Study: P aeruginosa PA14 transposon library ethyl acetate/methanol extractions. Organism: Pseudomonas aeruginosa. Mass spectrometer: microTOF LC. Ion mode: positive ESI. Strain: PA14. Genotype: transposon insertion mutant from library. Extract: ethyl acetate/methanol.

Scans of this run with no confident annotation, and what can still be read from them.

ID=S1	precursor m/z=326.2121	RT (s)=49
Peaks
213.124;100(C10H17N2O3+ (C6H11NO lost))  215.143;30(C15H19O+ (CH9N3O3 lost))
214.128;20  116.074;19
70.068;19  86.097;13(C5H12N+)
183.144;10  229.151;10
72.082;10(C4H10N+)  197.123;9
198.130;7  185.074;6
185.165;6(C10H21N2O+ (C6H7NO3 lost))  230.151;6(C10H20N3O3+ (C6H8O lost))
258.091;6  323.187;6
194.051;5  157.077;5(C10H9N2+ (C6H19NO4 lost))
$$$$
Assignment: [M+H]+ of C16H27N3O4; a weak lead is Ile-Pro-Pro, CCC(C)C(N)C(=O)N1CCCC1C(=O)N1CCCC1C(=O)O or something close to it. Class: Polypeptides. This scan alone may not settle the call. Estimated probability 0.50.
Chance of each structure for C16H27N3O4 [M+H]+: Ile-Pro-Pro, CCC(C)C(N)C(=O)N1CCCC1C(=O)N1CCCC1C(=O)O: 28%; Leu-Pro-Pro, CC(C)CC(N)C(=O)N1CCCC1C(=O)N1CCCC1C(=O)O: 24%; something else: 48%

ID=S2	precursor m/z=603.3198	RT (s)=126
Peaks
244.130;100(C10H18N3O4+)  197.128;24(C10H17N2O2+)
603.319;15(precursor)  169.132;14
504.246;14(C24H34N5O7+ (C5H9NO lost))  261.121;14
227.105;12  147.079;10
245.133;9  407.202;8
233.131;7(C18H17+)  360.190;7
136.074;5  441.240;4
268.035;4  457.244;4
180.079;3  361.194;3
$$$$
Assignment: [M+H]+ of C29H42N6O8; a weak lead is CC(C)C(N)C(=O)N1CCCC1C(=O)NC(Cc1ccc(O)cc1)C(=O)N1CCCC1C(=O)NC(CCC(N)=O)C(=O)O or something close to it. This scan alone may not settle the call. Estimated probability 0.51.
Chance of each structure for C29H42N6O8 [M+H]+: CC(C)C(N)C(=O)N1CCCC1C(=O)NC(Cc1ccc(O)cc1)C(=O)N1CCCC1C(=O)NC(CCC(N)=O)C(=O)O: 51%; something else: 49%

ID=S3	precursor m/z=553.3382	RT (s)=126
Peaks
244.130;100(C10H18N3O4+)  211.146;20
147.076;16(C5H11N2O3+)  70.067;16
183.147;13  327.169;10(C14H23N4O5+)
451.135;10  200.028;9
227.117;9(C14H15N2O+)  343.199;9
384.119;9  370.034;9
373.981;9  329.127;9
444.849;9  226.123;9(C15H16NO+)
362.787;9  302.003;8
$$$$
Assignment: C26H45N6O7+; most likely C26H44N6O7 as [M+H]+. No structure assigned. This scan alone may not settle the call. Estimated probability 0.89.
Chance of each structure for C26H44N6O7 [M+H]+: CC(C)CC(N)C(=O)N1CCCC1C(=O)NC(C(=O)N1CCCC1C(=O)NC(CCC(N)=O)C(=O)O)C(C)C: 39%; CCC(C)C(N)C(=O)N1CCCC1C(=O)NC(C(=O)N1CCCC1C(=O)NC(CCC(N)=O)C(=O)O)C(C)C (in silico): 5%; something else: 56%

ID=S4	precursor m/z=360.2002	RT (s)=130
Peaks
229.154;100(C11H21N2O3+ (C5H9NOS lost))  70.066;14(C4H8N+)
230.156;12  181.098;11(C9H13N2O2+ (C7H17NO2S lost))
201.105;11(C9H17N2OS+ (C7H13NO3 lost))  312.197;9
104.053;8(C4H10NS+)  285.121;7
247.117;7(C15H19OS+ (CH11N3O3 lost))  213.117;7
263.136;6(C14H19N2O3+ (C2H11NOS lost))  315.136;6(C14H23N2O4S+ (C2H7N lost))
302.946;5  241.095;5
218.030;5  261.127;5(C11H21N2O3S+ (C5H9NO lost))
234.109;5  306.071;5
$$$$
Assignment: Tentative composition C16H30N3O4S+. This scan alone may not settle the call. Estimated probability 0.68.
Chance of each structure for C16H29N3O4S [M+H]+: Met-Pro-Ile, CCC(C)C(NC(=O)C1CCCN1C(=O)C(N)CCSC)C(=O)O: 25%; Met-Pro-Leu, CSCCC(N)C(=O)N1CCCC1C(=O)NC(CC(C)C)C(=O)O: 7%; CSCCC(N)C(=O)N1CCC(C(=O)NC(C(=O)O)C(C)C)CC1: 3%; something else: 65%

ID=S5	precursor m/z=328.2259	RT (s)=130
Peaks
215.140;100(C10H19N2O3+ (C6H11NO lost))  229.150;28
208.106;18  183.144;15
70.067;13  216.141;11
276.167;11  230.167;10(C14H20N3+ (C2H10O4 lost))
211.143;10(C11H19N2O2+ (C5H11NO2 lost))  183.045;10
306.093;9  242.095;9
228.034;8  297.072;8
233.009;8  321.048;8
145.001;8  326.104;8
$$$$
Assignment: Tentative composition C16H30N3O4+. Estimated probability 0.58.
Chance of each structure for C16H29N3O4 [M+H]+: Ile-Pro-Val, CCC(C)C(N)C(=O)N1CCCC1C(=O)NC(C(=O)O)C(C)C: 31%; something else: 69%

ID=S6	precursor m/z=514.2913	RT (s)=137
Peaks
284.124;100(C12H18N3O5+)  415.217;96(C18H31N4O7+ (C5H9NO lost))
243.138;34(C16H19O2+)  197.127;28
155.083;27(C7H11N2O2+)  261.143;26(C11H21N2O5+)
229.155;23(C11H21N2O3+)  127.082;19
302.143;18  300.142;17
256.133;17(C16H18NO2+)  217.128;17(C8H17N4O3+)
285.126;16  369.210;16
355.191;16  318.164;14
169.133;14(C9H17N2O+)  213.132;12(C9H17N4O2+)
$$$$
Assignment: C23H40N5O8+; most likely C23H39N5O8 as [M+H]+. No structure assigned. This scan alone may not settle the call. Estimated probability 0.78.

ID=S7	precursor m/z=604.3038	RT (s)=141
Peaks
261.125;100  227.104;94
326.170;81  169.132;79(C9H17N2O+)
233.128;71(C13H17N2O2+)  489.234;61(C24H33N4O7+ (C5H9NO2 lost))
197.132;50(C15H17+)  360.195;42
244.129;34(C10H18N3O4+)  136.075;30(C8H10NO+)
441.233;29  342.183;28
245.114;28(C10H17N2O5+)  262.127;27
228.109;27  461.241;21
229.121;20  201.122;19
$$$$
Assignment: [M+H]+ of C29H41N5O9; a weak lead is beta-casochemotide-1, CC(C)C(NC(=O)C1CCCN1C(=O)C(N)Cc1ccc(O)cc1)C(=O)NC(CCC(=O)O)C(=O)N1CCCC1C(=O)O or something close to it. Class: Polypeptides. This scan alone may not settle the call. Estimated probability 0.69.
Chance of each structure for C29H41N5O9 [M+H]+: beta-casochemotide-1, CC(C)C(NC(=O)C1CCCN1C(=O)C(N)Cc1ccc(O)cc1)C(=O)NC(CCC(=O)O)C(=O)N1CCCC1C(=O)O: 69%; something else: 31%

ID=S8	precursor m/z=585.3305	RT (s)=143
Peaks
472.239;100  226.121;70
355.162;56(C15H23N4O6+)  198.125;37(C9H16N3O2+)
183.151;32(C10H19N2O+)  211.146;28
375.188;26  473.242;24
357.179;22(C15H25N4O6+)  468.252;21
244.134;19(C15H18NO2+)  339.198;17
455.214;16  227.115;15
167.082;15(C8H11N2O2+)  258.111;14
230.121;14  229.130;12(C9H17N4O3+)
$$$$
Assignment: C26H45N6O9+; most likely C26H44N6O9 as [M+H]+. No structure assigned. This scan alone may not settle the call. Estimated probability 0.77.

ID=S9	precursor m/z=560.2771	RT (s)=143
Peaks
245.117;100(C15H17O3+)  169.098;37(C8H13N2O2+)
141.104;12(C7H13N2O+)  392.187;11(C24H26NO4+ (C3H12N4O4 lost))
120.080;9(C8H10N+)  246.121;9
229.151;6  217.132;6
316.171;6  70.065;5(C4H8N+)
148.056;4  288.164;4(C11H22N5O4+)
413.235;4  183.146;3
227.102;3  211.152;3
393.189;3  244.138;3
$$$$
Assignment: Likely CC(N)C(=O)N1CCCC1C(=O)NC(Cc1ccccc1)C(=O)N1CCCC1C(=O)NC(CCC(=O)O)C(=O)O or a close isomer (C27H37N5O8, [M+H]+). Estimated probability 0.75.
Chance of each structure for C27H37N5O8 [M+H]+: CC(N)C(=O)N1CCCC1C(=O)NC(Cc1ccccc1)C(=O)N1CCCC1C(=O)NC(CCC(=O)O)C(=O)O: 75%; something else: 25%

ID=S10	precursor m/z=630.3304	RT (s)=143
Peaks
244.131;100  229.154;21(C11H21N2O3+)
147.080;20(C10H11O+)  245.133;17
233.138;14  415.224;13
302.148;13  630.335;11
217.118;11  419.188;11
391.210;11  129.103;10(C6H13N2O+)
304.165;9(C16H22N3O3+)  211.150;8
392.181;8  230.149;7(C10H20N3O3+)
261.124;7(C14H17N2O3+)  314.181;6
$$$$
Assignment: C30H44N7O8+; most likely C30H43N7O8 as [M+H]+. No structure assigned. This scan alone may not settle the call. Estimated probability 0.73.
Chance of each structure for C30H43N7O8 [M+H]+: NCCCCC(NC(=O)C1CCC(=O)N1)C(=O)NC(Cc1ccccc1)C(=O)N1CCCC1C(=O)NC(CCC(N)=O)C(=O)O (in silico): 13%; something else: 87%

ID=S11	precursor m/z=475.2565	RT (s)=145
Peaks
233.131;100  261.128;58(C19H17O+)
229.157;49(C16H21O+)  279.138;45(C19H19O2+ (C5H16N4O4 lost))
169.136;35  136.075;32(C8H10NO+)
197.133;32(C15H17+)  234.136;31
376.184;23(C19H26N3O5+ (C5H9NO lost))  72.082;19(C4H10N+)
230.158;18  360.193;18(C19H26N3O4+ (C5H9NO2 lost))
116.071;17(C5H10NO2+)  159.108;14
126.061;14  245.129;14(C14H17N2O2+)
70.067;13  129.099;13
$$$$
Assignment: C24H35N4O6+; most likely C24H34N4O6 as [M+H]+. No structure assigned. Class: Polypeptides. This scan alone may not settle the call. Estimated probability 0.86.
Chance of each structure for C24H34N4O6 [M+H]+: CC(C)C(N)C(=O)N1CCCC1C(=O)NC(Cc1ccc(O)cc1)C(=O)N1CCCC1C(=O)O (in silico): 15%; something else: 85%

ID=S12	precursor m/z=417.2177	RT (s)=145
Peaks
155.084;100(C12H11+)  244.167;67
127.089;57  120.080;37(C8H10N+)
173.094;36  270.146;22(C12H20N3O4+ (C9H9NO lost))
70.066;22(C4H8N+)  217.134;17(C13H17N2O+)
391.242;17  274.160;16(C20H20N+ (CH9N3O5 lost))
245.142;13(C13H17N4O+ (C8H12O4 lost))  86.098;12(C5H12N+)
128.087;12  282.138;11
229.158;9(C16H21O+ (C5H8N4O4 lost))  116.074;8
189.054;8(C11H9O3+)  258.153;8
$$$$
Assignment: C21H29N4O5+; most likely C21H28N4O5 as [M+H]+. No structure assigned. Class: Polypeptides. This scan alone may not settle the call. Estimated probability 0.88.
Chance of each structure for C21H28N4O5 [M+H]+: NCC(=O)N1CCCC1C(=O)NC(Cc1ccccc1)C(=O)N1CCCC1C(=O)O (in silico): 12%; something else: 88%

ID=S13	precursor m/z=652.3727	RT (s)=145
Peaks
314.174;100  217.125;31(C14H17O2+)
315.176;18  345.181;15
211.142;12  634.353;11(C30H48N7O8+ (H2O lost))
226.127;11  208.111;9(C15H14N+)
244.133;9  322.183;9
339.205;9  209.098;7
229.159;7(C16H21O+)  321.195;7
276.172;7  218.124;6(C7H16N5O3+)
183.149;6(C10H19N2O+)  212.108;6
$$$$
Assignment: C30H50N7O9+; most likely C30H49N7O9 as [M+H]+. No structure assigned. Class: Polypeptides. Estimated probability 0.85.
Chance of each structure for C30H49N7O9 [M+H]+: CC(C)CC(NC(=O)C1CCCN1C(=O)C(N)CCC(N)=O)C(=O)N1CCCC1C(=O)N1CCCC1C(=O)NC(C(=O)O)C(C)O (in silico): 13%; something else: 87%

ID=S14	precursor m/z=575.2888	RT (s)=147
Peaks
428.211;100  217.133;91(C13H17N2O+)
245.126;62  331.162;62
226.119;27(C10H16N3O3+)  429.217;27
234.108;25(C8H16N3O5+)  120.082;24(C8H10N+)
216.097;20(C8H14N3O4+)  195.108;17(C5H15N4O4+)
283.135;14  314.139;13
323.176;13  313.147;12
229.152;11(C11H21N2O3+)  218.140;10
213.093;10  126.061;10
$$$$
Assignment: Likely NC(=O)CCC(NC(=O)C1CCCN1C(=O)C1CCCN1C(=O)C(N)Cc1ccccc1)C(=O)NC(CO)C(=O)O or a close isomer (C27H38N6O8, [M+H]+). Class: Polypeptides. This scan alone may not settle the call. Estimated probability 0.70.
Chance of each structure for C27H38N6O8 [M+H]+: NC(=O)CCC(NC(=O)C1CCCN1C(=O)C1CCCN1C(=O)C(N)Cc1ccccc1)C(=O)NC(CO)C(=O)O: 70%; something else: 30%

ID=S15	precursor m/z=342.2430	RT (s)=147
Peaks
229.158;100(C16H21O+ (CH11N3O3 lost))  230.157;18
70.066;14(C4H8N+)  86.097;14(C5H12N+)
183.152;9  335.122;4
214.115;3  231.156;3
216.115;3  264.106;3
313.138;3  211.145;3
238.037;3  250.065;3
171.094;3  213.087;3
71.069;3  336.161;2
$$$$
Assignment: C17H32N3O4+; most likely C17H31N3O4 as [M+H]+. No structure assigned. This scan alone may not settle the call. Estimated probability 0.82.
Chance of each structure for C17H31N3O4 [M+H]+: diprotin A, CCC(C)C(N)C(=O)N1CCCC1C(=O)NC(C(=O)O)C(C)CC: 29%; CCC(C)C(N)C(=O)N1CCC(C(=O)NC(C(=O)O)C(C)C)CC1: 7%; CC(C)CC(N)C(=O)N1CCC(C(=O)NC(C(=O)O)C(C)C)CC1: 4%; Ile-Pro-Leu, CCC(C)C(N)C(=O)N1CCCC1C(=O)NC(CC(C)C)C(=O)O: 3%; something else: 57%

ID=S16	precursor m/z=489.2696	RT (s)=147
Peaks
244.131;100  341.184;55
217.135;53(C13H17N2O+)  233.132;43(C18H17+)
211.146;42  245.129;40(C14H17N2O2+)
261.126;36  120.084;28
136.077;26(C8H10NO+)  183.152;23
279.135;20  70.066;16(C4H8N+)
342.182;15  147.077;15(C5H11N2O3+)
234.132;12(C10H20NO5+)  218.139;12
374.204;12(C20H28N3O4+ (C5H9NO2 lost))  98.060;11(C5H8NO+)
$$$$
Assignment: [M+H]+ of C25H36N4O6; a weak lead is CC(C)CC(N)C(=O)N1CCCC1C(=O)NC(Cc1ccc(O)cc1)C(=O)N1CCCC1C(=O)O or something close to it. Class: Polypeptides. This scan alone may not settle the call. Estimated probability 0.52.
Chance of each structure for C25H36N4O6 [M+H]+: CC(C)CC(N)C(=O)N1CCCC1C(=O)NC(Cc1ccc(O)cc1)C(=O)N1CCCC1C(=O)O: 30%; CCC(C)C(N)C(=O)N1CCCC1C(=O)NC(Cc1ccc(O)cc1)C(=O)N1CCCC1C(=O)O (in silico): 5%; something else: 65%

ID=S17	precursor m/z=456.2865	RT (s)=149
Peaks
226.120;100  357.217;98
242.153;69(C16H20NO+)  198.127;57(C14H16N+)
260.164;55(C16H22NO2+ (C5H16N4O4 lost))  197.131;50(C15H17+)
263.142;49  360.195;44(C19H26N3O4+ (C2H12N2O2 lost))
340.190;44  243.136;42
169.135;38(C9H17N2O+)  227.124;21
325.185;16(C15H25N4O4+ (C6H13NO2 lost))  244.136;16
70.065;13(C4H8N+)  132.100;13
358.217;13  307.174;12
$$$$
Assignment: C21H38N5O6+; most likely C21H37N5O6 as [M+H]+. No structure assigned. This scan alone may not settle the call. Estimated probability 0.82.
Chance of each structure for C21H37N5O6 [M+H]+: CC(C)CC(NC(=O)C(CCC(N)=O)NC(=O)C1CCCN1C(=O)C(N)C(C)C)C(=O)O (in silico): 12%; CCC(C)C(NC(=O)C(CCC(N)=O)NC(=O)C1CCCN1C(=O)C(N)C(C)C)C(=O)O (in silico): 4%; something else: 84%

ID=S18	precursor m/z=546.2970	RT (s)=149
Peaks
233.131;100(C18H17+)  261.125;69
279.137;60  262.133;32(C17H16N3+)
234.134;31  143.119;19(C7H15N2O+)
70.066;18(C4H8N+)  244.165;17(C11H22N3O3+)
203.102;16(C8H15N2O4+)  110.073;15
229.158;13(C16H21O+)  136.080;13
376.184;13  305.671;12
391.237;11  418.187;10(C22H28NO7+ (C5H12N4 lost))
215.141;10  528.246;10
$$$$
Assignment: Tentative composition C27H40N5O7+. This scan alone may not settle the call. Estimated probability 0.72.
Chance of each structure for C27H39N5O7 [M+H]+: CC(N)C(=O)NC(C(=O)N1CCCC1C(=O)NC(Cc1ccc(O)cc1)C(=O)N1CCCC1C(=O)O)C(C)C: 39%; something else: 61%

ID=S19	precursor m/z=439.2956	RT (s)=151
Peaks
229.156;100  326.211;89
183.152;20  327.215;18
230.161;13  211.146;10
86.098;6  213.124;6(C10H17N2O3+)
98.061;5(C5H8NO+)  212.149;4
195.114;4  126.058;3
70.067;2  184.155;2
309.207;2  342.144;2
308.191;2  167.120;2
$$$$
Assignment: C22H39N4O5+; most likely C22H38N4O5 as [M+H]+. No structure assigned. This scan alone may not settle the call. Estimated probability 0.78.

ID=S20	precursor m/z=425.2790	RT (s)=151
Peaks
211.146;100  183.151;64(C10H19N2O+)
197.129;52(C10H17N2O2+)  169.136;48
215.141;25  312.189;16(C15H26N3O4+ (C6H11NO lost))
310.213;14(C16H28N3O3+ (C5H9NO2 lost))  170.140;13
116.072;12(C5H10NO2+)  212.148;12
86.099;10  198.131;8
70.066;8(C4H8N+)  184.153;6
241.165;5(C11H21N4O2+ (C10H16O3 lost))  244.163;4
72.077;4  245.131;4
$$$$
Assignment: C21H37N4O5+; most likely C21H36N4O5 as [M+H]+. No structure assigned. This scan alone may not settle the call. Estimated probability 0.90.
Chance of each structure for C21H36N4O5 [M+H]+: CC(C)CC(N)C(=O)N1CCCC1C(=O)NC(C(=O)N1CCCC1C(=O)O)C(C)C (in silico): 12%; CCC(C)C(N)C(=O)N1CCCC1C(=O)NC(C(=O)N1CCCC1C(=O)O)C(C)C (in silico): 4%; something else: 84%

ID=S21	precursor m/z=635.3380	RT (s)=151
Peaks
314.173;100  217.127;75(C8H17N4O3+)
245.133;22  229.150;15
212.107;15(C14H14NO+)  427.264;15
310.212;13(C16H28N3O3+)  211.143;12(C11H19N2O2+)
209.090;11  196.063;11
226.118;11(C10H16N3O3+)  249.087;10
360.199;10  199.108;10(C9H15N2O3+)
315.172;10  309.147;9
296.163;9  198.122;9
$$$$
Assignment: Tentative composition C30H47N6O9+. This scan alone may not settle the call. Estimated probability 0.68.

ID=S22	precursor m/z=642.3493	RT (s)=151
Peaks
226.121;100  472.239;53
229.162;53  185.170;40
355.160;40  212.105;30
217.130;29(C8H17N4O3+)  400.137;23(C16H22N3O9+)
228.134;20(C10H18N3O3+)  312.165;20
314.171;20  397.169;19
351.203;19  376.180;19
245.134;18  227.107;18(C15H15O2+)
250.119;18(C12H16N3O3+)  199.117;16
$$$$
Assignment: Tentative composition C28H48N7O10+. This scan alone may not settle the call. Estimated probability 0.71.

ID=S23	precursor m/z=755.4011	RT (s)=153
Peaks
229.156;100  212.104;81(C9H14N3O3+)
440.250;68  441.255;16
343.202;11  316.151;11
213.108;10  230.158;10
184.111;9(C13H14N+)  309.147;7
423.225;6  326.181;5
195.077;5(C9H11N2O3+)  167.084;5(C13H11+)
300.120;4  553.329;4
413.208;4  414.168;4
$$$$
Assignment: C33H55N8O12+; most likely C33H54N8O12 as [M+H]+. No structure assigned. Estimated probability 0.89.

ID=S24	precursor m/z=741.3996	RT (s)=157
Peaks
230.116;100  512.289;43
484.293;42  741.398;37(precursor)
365.215;31  240.168;26
337.221;24  155.081;23(C7H11N2O2+)
229.159;16(C16H21O+)  183.153;14
513.289;13  497.278;12
326.202;12(C11H28N5O6+)  366.226;12
245.128;11  211.148;10(C16H19+)
594.332;10  252.137;9(C17H18NO+)
$$$$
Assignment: [M+H]+ of C36H52N8O9; a weak lead is CCC(C)C(NC(=O)C1CCCN1C(=O)CNC(=O)C1CCCN1C(=O)C(N)Cc1ccccc1)C(=O)N1CCCC1C(=O)NC(CC(N)=O)C(=O)O or something close to it. This scan alone may not settle the call. Estimated probability 0.54.
Chance of each structure for C36H52N8O9 [M+H]+: CCC(C)C(NC(=O)C1CCCN1C(=O)CNC(=O)C1CCCN1C(=O)C(N)Cc1ccccc1)C(=O)N1CCCC1C(=O)NC(CC(N)=O)C(=O)O: 54%; something else: 46%

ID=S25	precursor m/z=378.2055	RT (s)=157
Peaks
229.156;100(C11H21N2O3+ (C8H7NO2 lost))  212.107;48(C14H14NO+ (C5H14N2O4 lost))
86.098;45(C5H12N+)  183.148;38(C10H19N2O+ (C9H9NO4 lost))
309.146;36(C15H21N2O5+ (C4H7N lost))  184.108;32(C8H14N3O2+ (C11H14O3 lost))
157.063;31  167.082;30(C8H11N2O2+)
230.169;22  70.065;22(C4H8N+)
115.056;20(C9H7+)  203.066;19(C7H11N2O5+ (C12H17N lost))
195.081;18(C14H11O+ (C5H17N3O4 lost))  239.140;18(C12H19N2O3+ (C7H9NO2 lost))
175.073;16(C6H11N2O4+)  316.145;16
282.112;15(C17H16NO3+ (C2H12N2O2 lost))  196.073;15
$$$$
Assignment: Tentative composition C19H28N3O5+. This scan alone may not settle the call. Estimated probability 0.75.
